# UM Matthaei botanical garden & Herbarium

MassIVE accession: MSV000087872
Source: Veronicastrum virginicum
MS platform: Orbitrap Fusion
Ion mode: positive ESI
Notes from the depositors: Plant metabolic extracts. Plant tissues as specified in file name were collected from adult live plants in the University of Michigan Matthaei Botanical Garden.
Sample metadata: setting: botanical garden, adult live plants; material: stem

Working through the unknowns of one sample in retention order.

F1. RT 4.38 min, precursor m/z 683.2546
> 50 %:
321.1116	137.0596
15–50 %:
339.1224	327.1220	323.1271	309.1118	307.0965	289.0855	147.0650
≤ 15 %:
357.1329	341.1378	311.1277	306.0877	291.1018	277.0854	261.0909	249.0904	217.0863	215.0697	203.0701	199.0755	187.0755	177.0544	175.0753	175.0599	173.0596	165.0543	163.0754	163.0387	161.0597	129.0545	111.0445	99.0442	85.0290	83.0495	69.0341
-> Best ion formula, uncertain: C32H43O16+. (p = 0.86)

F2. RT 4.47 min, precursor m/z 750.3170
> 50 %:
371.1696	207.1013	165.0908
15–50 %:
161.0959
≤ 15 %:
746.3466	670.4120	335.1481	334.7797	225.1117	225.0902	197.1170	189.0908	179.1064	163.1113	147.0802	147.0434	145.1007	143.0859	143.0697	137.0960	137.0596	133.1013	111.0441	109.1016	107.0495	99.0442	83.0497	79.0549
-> Best ion formula, uncertain: C33H52NO18+. (p = 0.51)

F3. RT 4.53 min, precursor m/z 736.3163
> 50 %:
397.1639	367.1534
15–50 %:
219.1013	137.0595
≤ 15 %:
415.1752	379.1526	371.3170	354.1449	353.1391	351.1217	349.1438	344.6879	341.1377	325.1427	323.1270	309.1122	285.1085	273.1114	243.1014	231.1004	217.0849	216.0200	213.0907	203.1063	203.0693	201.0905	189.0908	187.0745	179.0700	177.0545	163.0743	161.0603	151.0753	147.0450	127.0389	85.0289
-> Likely formula C36H46O15 ([M+NH4]+, ion C36H50NO15+). This scan alone may not settle the call. (p = 0.85)

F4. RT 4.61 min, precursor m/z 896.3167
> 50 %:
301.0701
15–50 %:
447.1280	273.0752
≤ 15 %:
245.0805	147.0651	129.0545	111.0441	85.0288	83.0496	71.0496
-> Best ion formula, uncertain: C41H54NO21+. (p = 0.63)

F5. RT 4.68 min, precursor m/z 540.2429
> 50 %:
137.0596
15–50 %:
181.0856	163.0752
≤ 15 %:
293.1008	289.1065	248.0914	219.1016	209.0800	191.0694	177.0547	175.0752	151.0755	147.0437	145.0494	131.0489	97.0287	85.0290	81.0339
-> Best ion formula, uncertain: C26H38NO11+. (p = 0.68)

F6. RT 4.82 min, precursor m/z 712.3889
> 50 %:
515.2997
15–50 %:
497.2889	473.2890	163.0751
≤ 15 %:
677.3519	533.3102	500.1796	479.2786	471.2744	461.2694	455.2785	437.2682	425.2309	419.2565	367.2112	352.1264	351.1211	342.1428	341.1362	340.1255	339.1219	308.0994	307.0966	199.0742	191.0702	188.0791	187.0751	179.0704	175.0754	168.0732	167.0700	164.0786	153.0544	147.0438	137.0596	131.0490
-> Best ion formula, uncertain: C36H58NO13+. (p = 0.60)

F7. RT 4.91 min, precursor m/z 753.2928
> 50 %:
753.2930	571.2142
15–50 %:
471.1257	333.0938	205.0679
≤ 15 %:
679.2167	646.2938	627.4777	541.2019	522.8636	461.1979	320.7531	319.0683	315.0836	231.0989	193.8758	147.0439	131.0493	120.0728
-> Best ion formula, uncertain: C36H49O17+. This ion alone may not settle the call.

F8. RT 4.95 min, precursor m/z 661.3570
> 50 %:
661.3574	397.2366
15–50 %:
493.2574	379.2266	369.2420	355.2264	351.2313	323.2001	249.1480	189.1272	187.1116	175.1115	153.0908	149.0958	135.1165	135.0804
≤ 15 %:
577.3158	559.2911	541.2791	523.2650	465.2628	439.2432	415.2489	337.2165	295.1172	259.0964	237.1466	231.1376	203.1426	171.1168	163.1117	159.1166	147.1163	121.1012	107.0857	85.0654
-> Best ion formula, uncertain: C36H53O11+. Likely class: Steroids and steroid derivatives. (p = 0.79)
